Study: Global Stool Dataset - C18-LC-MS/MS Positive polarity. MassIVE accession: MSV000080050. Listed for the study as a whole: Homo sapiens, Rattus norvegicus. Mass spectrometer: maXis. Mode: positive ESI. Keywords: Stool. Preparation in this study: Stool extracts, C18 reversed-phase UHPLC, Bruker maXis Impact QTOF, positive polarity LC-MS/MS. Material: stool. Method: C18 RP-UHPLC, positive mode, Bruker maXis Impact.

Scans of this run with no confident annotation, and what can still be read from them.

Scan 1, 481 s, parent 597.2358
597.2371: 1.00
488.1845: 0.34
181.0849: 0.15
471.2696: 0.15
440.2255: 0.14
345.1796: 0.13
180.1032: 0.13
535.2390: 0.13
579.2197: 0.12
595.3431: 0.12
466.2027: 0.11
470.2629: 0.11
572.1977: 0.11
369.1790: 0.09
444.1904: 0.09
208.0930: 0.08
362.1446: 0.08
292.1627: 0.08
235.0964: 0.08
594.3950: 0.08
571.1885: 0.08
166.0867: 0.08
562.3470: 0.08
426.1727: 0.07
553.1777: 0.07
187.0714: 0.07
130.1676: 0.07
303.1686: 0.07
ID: [M+Na]+ of C33H35FN2O6, probably ortho-Hydroxyatorvastatin, CC(C)c1c(C(=O)Nc2ccccc2O)c(-c2ccccc2)c(-c2ccc(F)cc2)n1CCC(O)CC(O)CC(=O)O. Estimated probability 0.85.
Structure candidates for C33H35FN2O6 [M+Na]+, most likely first: ortho-Hydroxyatorvastatin, CC(C)c1c(C(=O)Nc2ccccc2O)c(-c2ccccc2)c(-c2ccc(F)cc2)n1CCC(O)CC(O)CC(=O)O 0.85 | something else 0.15
Peaks: 180.1032 C7H15FNO3+ | 181.0849 C10H13O3+ | 208.0930 C9H15NNaO3+ | 470.2629 C32H35FO2+• | 535.2390 C32H33FN2NaO3+ (loss of CH2O3) | 597.2371 precursor

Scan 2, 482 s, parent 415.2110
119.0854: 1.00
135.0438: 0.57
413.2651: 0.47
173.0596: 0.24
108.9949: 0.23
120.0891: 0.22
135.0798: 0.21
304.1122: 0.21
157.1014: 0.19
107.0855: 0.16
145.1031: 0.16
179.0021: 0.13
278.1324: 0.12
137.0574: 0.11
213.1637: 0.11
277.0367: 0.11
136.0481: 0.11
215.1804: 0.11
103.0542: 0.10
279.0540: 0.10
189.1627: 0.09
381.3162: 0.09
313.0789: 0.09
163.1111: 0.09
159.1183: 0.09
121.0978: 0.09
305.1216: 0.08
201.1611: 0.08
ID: Best ion formula, uncertain: C24H31O6+. Estimated probability 0.79.
Peaks: 103.0542 C8H7+ | 107.0855 C8H11+ | 119.0854 C9H11+ | 135.0438 C8H7O2+ | 135.0798 C9H11O+ | 157.1014 C12H13+ | 163.1111 C11H15O+ | 173.0596 C11H9O2+ | 189.1627 C14H21+ | 213.1637 C16H21+ | 215.1804 C16H23+

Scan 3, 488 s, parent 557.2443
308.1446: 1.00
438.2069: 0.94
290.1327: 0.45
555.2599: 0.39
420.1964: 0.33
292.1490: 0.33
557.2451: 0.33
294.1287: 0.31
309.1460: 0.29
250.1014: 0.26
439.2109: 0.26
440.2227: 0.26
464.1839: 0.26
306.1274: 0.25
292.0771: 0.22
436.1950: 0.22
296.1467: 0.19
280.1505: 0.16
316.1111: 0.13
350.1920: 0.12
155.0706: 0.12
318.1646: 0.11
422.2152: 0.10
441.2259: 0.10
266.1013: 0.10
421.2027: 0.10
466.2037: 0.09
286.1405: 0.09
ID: Ion C33H34FN2O5+, likely [M+H]+ of C33H33FN2O5; structure open. Class: Pyrroles. Estimated probability 0.89.
Structure candidates for C33H33FN2O5 [M+H]+, most likely first: CC(C)c1c(OC(=O)Nc2ccccc2)c(-c2ccccc2)c(-c2ccc(F)cc2)n1CCC1CC(O)CC(=O)O1 0.17 | CC(C)c1c(C(=O)Nc2ccccc2)c(-c2ccccc2)c(-c2ccc(F)cc2)n1CCC(O)CC(=O)CC(=O)O 0.07 | something else 0.76
Peaks: 250.1014 C17H13FN+ | 266.1013 C13H16NO5+ | 280.1505 C19H19FN+ | 290.1327 C20H17FN+ | 292.1490 C20H19FN+ | 318.1646 C22H21FN+ | 422.2152 C29H27FN2+• | 557.2451 precursor

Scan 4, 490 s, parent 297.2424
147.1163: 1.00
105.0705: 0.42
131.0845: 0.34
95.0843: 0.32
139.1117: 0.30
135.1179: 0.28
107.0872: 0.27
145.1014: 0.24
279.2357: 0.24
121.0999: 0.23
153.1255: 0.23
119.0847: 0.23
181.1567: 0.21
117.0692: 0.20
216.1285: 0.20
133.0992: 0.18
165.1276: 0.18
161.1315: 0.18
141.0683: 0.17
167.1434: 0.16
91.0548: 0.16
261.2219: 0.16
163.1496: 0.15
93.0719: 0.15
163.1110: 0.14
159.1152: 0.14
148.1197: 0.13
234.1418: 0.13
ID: Ion C18H33O3+, likely [M+H]+ of C18H32O3; structure open. Estimated probability 0.76.
Peaks: 91.0548 C7H7+ | 105.0705 C8H9+ (loss of C10H24O3) | 117.0692 C9H9+ (loss of C9H24O3) | 119.0847 C9H11+ (loss of C9H22O3) | 131.0845 C10H11+ (loss of C8H22O3) | 139.1117 C9H15O+ (loss of C9H18O2) | 145.1014 C11H13+ (loss of C7H20O3) | 147.1163 C11H15+ (loss of C7H18O3) | 161.1315 C12H17+ (loss of C6H16O3) | 163.1110 C11H15O+ (loss of C7H18O2) | 165.1276 C11H17O+ (loss of C7H16O2) | 167.1434 C11H19O+ (loss of C7H14O2) | 261.2219 C18H29O+ (loss of 2 H2O)

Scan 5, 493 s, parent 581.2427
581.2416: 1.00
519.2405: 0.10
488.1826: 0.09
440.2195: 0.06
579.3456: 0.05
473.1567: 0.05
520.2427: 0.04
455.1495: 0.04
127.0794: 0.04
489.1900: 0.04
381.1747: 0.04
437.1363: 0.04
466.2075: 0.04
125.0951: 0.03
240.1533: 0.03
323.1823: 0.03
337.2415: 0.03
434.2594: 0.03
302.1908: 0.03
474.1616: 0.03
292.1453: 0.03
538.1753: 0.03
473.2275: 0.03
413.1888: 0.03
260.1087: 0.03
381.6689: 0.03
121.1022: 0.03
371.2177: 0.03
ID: Best ion formula, uncertain: C33H35FN2NaO5+. Estimated probability 0.56.
Peaks: 121.1022 C6H14FO+ | 125.0951 C8H13O+ | 260.1087 C15H15FNO2+ | 466.2075 C30H27FN2O2+• | 519.2405 C32H33FN2NaO2+ (loss of CH2O3) | 581.2416 precursor

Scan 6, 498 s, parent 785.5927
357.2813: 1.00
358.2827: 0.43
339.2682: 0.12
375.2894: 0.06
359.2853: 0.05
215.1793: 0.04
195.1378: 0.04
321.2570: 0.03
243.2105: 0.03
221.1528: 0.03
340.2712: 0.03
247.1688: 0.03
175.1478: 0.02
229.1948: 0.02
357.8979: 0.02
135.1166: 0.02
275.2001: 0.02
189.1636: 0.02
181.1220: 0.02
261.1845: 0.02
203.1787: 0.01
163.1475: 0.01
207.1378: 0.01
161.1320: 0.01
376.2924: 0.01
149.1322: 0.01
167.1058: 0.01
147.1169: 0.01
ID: Composition C48H81O8+; not identified further.

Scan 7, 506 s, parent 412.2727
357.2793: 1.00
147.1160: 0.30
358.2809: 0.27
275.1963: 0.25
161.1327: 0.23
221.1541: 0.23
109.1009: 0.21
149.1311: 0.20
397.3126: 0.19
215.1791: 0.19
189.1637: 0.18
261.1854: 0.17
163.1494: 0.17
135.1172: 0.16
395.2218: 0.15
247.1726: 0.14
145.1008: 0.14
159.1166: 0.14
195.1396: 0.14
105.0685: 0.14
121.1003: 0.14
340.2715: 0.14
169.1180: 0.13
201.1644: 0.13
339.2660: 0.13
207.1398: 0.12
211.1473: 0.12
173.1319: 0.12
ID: Fragments with one fitting formula: 173.1319 C13H17+, 161.1327 C12H17+, 159.1166 C12H15+, 147.1160 C11H15+, 145.1008 C11H13+, 135.1172 C10H15+, 121.1003 C9H13+, 109.1009 C8H13+. No confident formula. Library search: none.

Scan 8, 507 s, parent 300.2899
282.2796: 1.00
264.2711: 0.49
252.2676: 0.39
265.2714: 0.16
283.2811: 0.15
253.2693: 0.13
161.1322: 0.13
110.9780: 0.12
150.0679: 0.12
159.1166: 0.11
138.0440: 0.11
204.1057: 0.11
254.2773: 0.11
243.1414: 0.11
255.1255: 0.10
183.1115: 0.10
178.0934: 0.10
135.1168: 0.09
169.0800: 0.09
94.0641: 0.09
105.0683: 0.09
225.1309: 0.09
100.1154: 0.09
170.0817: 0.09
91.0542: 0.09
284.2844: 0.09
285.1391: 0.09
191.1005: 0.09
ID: Composition C18H38NO2+; not identified further.

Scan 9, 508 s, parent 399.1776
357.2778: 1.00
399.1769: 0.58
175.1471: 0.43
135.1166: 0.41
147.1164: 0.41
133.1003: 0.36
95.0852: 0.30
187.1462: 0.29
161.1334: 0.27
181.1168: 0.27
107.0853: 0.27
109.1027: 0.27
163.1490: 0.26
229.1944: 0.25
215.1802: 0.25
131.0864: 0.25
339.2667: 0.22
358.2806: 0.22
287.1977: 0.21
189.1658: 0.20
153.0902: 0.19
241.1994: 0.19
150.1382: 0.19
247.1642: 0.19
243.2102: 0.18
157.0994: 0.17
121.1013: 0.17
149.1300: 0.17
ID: Best ion formula, uncertain: C21H28NaO6+.

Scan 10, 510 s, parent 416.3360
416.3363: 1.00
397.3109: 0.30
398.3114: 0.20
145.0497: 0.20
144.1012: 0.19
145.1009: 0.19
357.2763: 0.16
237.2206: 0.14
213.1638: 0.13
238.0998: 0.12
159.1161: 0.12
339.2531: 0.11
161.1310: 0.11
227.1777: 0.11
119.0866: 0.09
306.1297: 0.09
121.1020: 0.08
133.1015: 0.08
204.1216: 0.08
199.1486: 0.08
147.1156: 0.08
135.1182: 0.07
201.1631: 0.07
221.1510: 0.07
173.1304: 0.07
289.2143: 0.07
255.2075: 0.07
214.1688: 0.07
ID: Fragments with one fitting formula: 159.1161 C12H15+, 145.1009 C11H13+, 133.1015 C10H13+, 121.1020 C9H13+. No confident formula. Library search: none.

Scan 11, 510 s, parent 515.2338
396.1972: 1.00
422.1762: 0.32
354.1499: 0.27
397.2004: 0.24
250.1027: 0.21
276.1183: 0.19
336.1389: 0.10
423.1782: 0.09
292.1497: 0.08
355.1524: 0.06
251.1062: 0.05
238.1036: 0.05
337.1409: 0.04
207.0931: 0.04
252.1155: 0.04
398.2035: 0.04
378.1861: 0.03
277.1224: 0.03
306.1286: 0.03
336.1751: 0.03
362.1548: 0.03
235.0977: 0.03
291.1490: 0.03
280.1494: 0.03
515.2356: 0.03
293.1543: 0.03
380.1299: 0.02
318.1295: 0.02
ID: [M+H]+ of C31H31FN2O4, probably CC(C)c1c(C(=O)Nc2ccccc2)c(-c2ccccc2)c(-c2ccc(F)cc2)n1CCC(O)CC(=O)O. Class: Pyrroles. Estimated probability 0.71.
Structure candidates for C31H31FN2O4 [M+H]+, most likely first: CC(C)c1c(C(=O)Nc2ccccc2)c(-c2ccccc2)c(-c2ccc(F)cc2)n1CCC(O)CC(=O)O 0.71 | something else 0.29
Peaks: 238.1036 C16H13FN+ | 250.1027 C17H13FN+ | 276.1183 C19H15FN+ | 292.1497 C20H19FN+ | 515.2356 precursor

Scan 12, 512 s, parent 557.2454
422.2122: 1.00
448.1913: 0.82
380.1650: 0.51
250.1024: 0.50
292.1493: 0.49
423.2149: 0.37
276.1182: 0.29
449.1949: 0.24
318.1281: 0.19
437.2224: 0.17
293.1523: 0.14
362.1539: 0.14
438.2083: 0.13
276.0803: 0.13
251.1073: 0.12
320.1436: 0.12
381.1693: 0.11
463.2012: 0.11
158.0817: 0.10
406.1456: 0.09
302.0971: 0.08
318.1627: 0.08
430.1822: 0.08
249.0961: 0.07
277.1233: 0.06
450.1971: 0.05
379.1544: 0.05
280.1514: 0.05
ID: Tentatively O-Hydroxyatorvastatin lactone, CC(C)c1c(C(=O)Nc2ccccc2O)c(-c2ccccc2)c(-c2ccc(F)cc2)n1CCC1CC(O)CC(=O)O1 or a related isomer (C33H33FN2O5, [M+H]+). Class: Pyrroles. Estimated probability 0.51.
Structure candidates for C33H33FN2O5 [M+H]+, most likely first: O-Hydroxyatorvastatin lactone, CC(C)c1c(C(=O)Nc2ccccc2O)c(-c2ccccc2)c(-c2ccc(F)cc2)n1CCC1CC(O)CC(=O)O1 0.19 | P-Hydroxyatorvastatin lactone, CC(C)c1c(C(=O)Nc2ccc(O)cc2)c(-c2ccccc2)c(-c2ccc(F)cc2)n1CCC1CC(O)CC(=O)O1 0.09 | something else 0.72
Peaks: 158.0817 C7H12NO3+ | 250.1024 C17H13FN+ | 276.1182 C19H15FN+ | 292.1493 C20H19FN+ | 379.1544 C23H23O5+ (loss of C10H11FN2)

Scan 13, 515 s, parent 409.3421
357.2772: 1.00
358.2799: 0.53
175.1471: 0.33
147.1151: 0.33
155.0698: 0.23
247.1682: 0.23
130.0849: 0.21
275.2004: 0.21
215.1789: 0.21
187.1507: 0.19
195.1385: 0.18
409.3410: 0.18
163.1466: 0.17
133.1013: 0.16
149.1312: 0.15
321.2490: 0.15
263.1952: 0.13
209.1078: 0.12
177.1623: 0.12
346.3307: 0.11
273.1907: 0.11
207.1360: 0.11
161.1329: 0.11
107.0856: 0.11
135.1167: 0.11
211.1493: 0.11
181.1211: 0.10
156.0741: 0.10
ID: Best ion formula, uncertain: C24H45N2O3+. This scan alone may not settle the call. Much of the strong signal is not assigned to this ion.

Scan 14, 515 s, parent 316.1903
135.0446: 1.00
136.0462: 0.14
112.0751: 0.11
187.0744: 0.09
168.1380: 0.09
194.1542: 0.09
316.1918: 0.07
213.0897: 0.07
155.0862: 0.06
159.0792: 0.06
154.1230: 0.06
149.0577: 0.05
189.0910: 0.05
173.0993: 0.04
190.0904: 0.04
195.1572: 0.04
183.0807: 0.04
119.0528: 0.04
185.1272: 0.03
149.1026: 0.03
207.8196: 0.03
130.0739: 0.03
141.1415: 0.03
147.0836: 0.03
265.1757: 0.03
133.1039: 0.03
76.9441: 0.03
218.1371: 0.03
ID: [M+H]+ of C19H25NO3, probably piperettine, O=C(CCCCC=Cc1ccc2c(c1)OCO2)N1CCCCC1. Class: Benzodioxoles. Estimated probability 0.75.
Structure candidates for C19H25NO3 [M+H]+, most likely first: piperettine, O=C(CCCCC=Cc1ccc2c(c1)OCO2)N1CCCCC1 0.75 | something else 0.25
Peaks: 112.0751 C6H10NO+ (*C(=O)N1CCCCC1) | 135.0446 C8H7O2+ (loss of C11H19NO) | 154.1230 C9H16NO+ (*CCCC(=O)N1CCCCC1) | 155.0862 C12H11+ (loss of C7H15NO3) | 159.0792 C11H11O+ (loss of C8H15NO2) | 168.1380 C10H18NO+ (*CCCCC(=O)N1CCCCC1) | 183.0807 C13H11O+ (loss of C6H15NO2) | 187.0744 C12H11O2+ (loss of C7H15NO) | 189.0910 C12H13O2+ (*CCCC=Cc1ccc2c(c1)OCO2) | 194.1542 C12H20NO+ (*C=CCCCCC(=O)N1CCCCC1) | 213.0897 C14H13O2+ (loss of C5H13NO) | 316.1918 precursor

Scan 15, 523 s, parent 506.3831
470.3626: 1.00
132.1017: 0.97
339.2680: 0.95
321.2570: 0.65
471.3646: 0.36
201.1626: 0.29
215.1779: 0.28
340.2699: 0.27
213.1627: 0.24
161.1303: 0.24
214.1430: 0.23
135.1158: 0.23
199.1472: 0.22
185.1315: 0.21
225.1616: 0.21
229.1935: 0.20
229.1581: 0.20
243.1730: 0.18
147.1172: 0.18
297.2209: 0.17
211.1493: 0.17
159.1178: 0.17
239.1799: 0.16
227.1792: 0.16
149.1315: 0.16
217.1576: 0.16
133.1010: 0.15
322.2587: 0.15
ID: [M+H]+ of C30H51NO5; probably leucinodeoxycholic acid, CC(C)CC(NC(=O)CCC(C)C1CCC2C3CCC4CC(O)CCC4(C)C3CC(O)C12C)C(=O)O or a near isomer. Class: Steroids and steroid derivatives. Estimated probability 0.75.
Structure candidates for C30H51NO5 [M+H]+, most likely first: leucinodeoxycholic acid, CC(C)CC(NC(=O)CCC(C)C1CCC2C3CCC4CC(O)CCC4(C)C3CC(O)C12C)C(=O)O 0.75 | Ile-DCA, CCC(C)C(NC(=O)CCC(C)C1CCC2C3CCC4CC(O)CCC4(C)C3CC(O)C12C)C(=O)O 0.03 | something else 0.22
Peaks: 132.1017 C6H14NO2+ | 133.1010 C10H13+ | 135.1158 C10H15+ | 147.1172 C11H15+ | 149.1315 C11H17+ | 185.1315 C14H17+ | 199.1472 C15H19+ | 201.1626 C15H21+ | 213.1627 C16H21+ | 214.1430 C11H20NO3+ | 215.1779 C16H23+ | 217.1576 C15H21O+ | 227.1792 C17H23+ | 229.1581 C16H21O+ | 229.1935 C17H25+ | 239.1799 C18H23+ | 243.1730 C17H23O+ | 470.3626 C30H48NO3+ (loss of 2 H2O)

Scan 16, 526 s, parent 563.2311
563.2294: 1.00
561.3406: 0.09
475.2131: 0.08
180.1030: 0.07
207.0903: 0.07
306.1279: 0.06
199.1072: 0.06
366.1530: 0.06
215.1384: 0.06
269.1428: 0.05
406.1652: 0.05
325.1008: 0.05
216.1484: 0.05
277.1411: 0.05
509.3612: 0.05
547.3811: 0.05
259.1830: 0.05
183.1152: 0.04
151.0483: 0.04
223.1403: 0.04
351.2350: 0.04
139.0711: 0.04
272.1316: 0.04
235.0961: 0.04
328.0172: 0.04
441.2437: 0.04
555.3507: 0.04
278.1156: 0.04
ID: Composition C33H33FN2NaO4+; not identified further. Class: Pyrroles. This ion alone may not settle the call. Estimated probability 0.95.
Peaks: 139.0711 C3H11N2O4+ | 151.0483 C5H8N2NaO2+ | 180.1030 C7H15FNO3+ | 199.1072 C9H15N2O3+ | 215.1384 C10H19N2O3+ | 223.1403 C10H20N2NaO2+ | 235.0961 C13H15O4+ | 277.1411 C14H22NaO4+ | 441.2437 C30H33O3+ (loss of C3FN2NaO) | 563.2294 precursor

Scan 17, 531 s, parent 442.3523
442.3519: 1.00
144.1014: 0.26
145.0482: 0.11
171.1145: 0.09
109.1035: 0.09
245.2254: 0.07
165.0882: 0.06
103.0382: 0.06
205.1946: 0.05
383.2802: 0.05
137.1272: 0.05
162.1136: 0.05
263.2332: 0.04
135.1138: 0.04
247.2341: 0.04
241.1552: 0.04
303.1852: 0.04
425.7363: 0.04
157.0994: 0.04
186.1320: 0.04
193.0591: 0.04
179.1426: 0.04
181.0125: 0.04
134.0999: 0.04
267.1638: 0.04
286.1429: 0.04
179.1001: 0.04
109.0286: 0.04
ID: A weak lead: CAR 18:1;O, C25H47NO5, [M+H]+.

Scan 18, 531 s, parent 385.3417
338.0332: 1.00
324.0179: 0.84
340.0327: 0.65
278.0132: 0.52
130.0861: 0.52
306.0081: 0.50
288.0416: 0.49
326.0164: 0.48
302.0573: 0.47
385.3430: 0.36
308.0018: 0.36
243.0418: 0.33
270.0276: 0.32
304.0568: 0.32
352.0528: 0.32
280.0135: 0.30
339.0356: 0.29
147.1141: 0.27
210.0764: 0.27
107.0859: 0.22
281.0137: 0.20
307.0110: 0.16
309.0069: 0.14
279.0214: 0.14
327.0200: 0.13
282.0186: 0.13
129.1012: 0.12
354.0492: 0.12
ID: Best ion formula, uncertain: C22H45N2O3+. This scan alone may not settle the call. Much of the strong signal is not assigned to this ion.

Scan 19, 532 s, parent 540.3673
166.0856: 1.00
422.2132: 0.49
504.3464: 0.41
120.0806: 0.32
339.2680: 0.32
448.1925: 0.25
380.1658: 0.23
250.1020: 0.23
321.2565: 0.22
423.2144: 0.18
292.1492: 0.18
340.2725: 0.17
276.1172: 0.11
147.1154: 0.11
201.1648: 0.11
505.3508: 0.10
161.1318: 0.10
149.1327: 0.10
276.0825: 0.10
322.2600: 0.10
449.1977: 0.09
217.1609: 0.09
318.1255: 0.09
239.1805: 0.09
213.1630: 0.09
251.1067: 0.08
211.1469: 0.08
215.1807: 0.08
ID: [M+H]+ of C33H49NO5; probably Phenylalanine conjugated chenodeoxycholic acid, CC(CCC(=O)NC(Cc1ccccc1)C(=O)O)C1CCC2C3C(O)CC4CC(O)CCC4(C)C3CCC12C or a near isomer. Class: Steroids and steroid derivatives. Estimated probability 0.81.
Peaks: 120.0806 C8H10N+ | 149.1327 C11H17+ | 161.1318 C12H17+ | 166.0856 C9H12NO2+ | 201.1648 C15H21+ | 211.1469 C16H19+ | 213.1630 C16H21+ | 239.1805 C18H23+ | 321.2565 C24H33+ | 339.2680 C24H35O+ | 504.3464 C33H46NO3+ (loss of 2 H2O)
